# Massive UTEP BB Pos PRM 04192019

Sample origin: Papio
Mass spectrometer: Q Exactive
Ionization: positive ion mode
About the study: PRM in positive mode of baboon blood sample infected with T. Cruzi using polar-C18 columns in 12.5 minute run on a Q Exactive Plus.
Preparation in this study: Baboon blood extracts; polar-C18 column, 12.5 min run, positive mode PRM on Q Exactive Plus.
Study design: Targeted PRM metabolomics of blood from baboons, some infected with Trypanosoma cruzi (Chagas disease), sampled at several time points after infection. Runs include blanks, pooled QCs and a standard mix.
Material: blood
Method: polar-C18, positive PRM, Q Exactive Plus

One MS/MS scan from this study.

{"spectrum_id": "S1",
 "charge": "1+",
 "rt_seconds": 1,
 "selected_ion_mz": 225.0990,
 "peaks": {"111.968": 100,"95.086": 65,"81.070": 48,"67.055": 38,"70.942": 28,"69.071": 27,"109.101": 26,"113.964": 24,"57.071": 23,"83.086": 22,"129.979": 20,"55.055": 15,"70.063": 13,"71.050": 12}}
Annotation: Reads as inorganic or metal-containing ion. A better scan would help confirm this. Confidence 0.78.
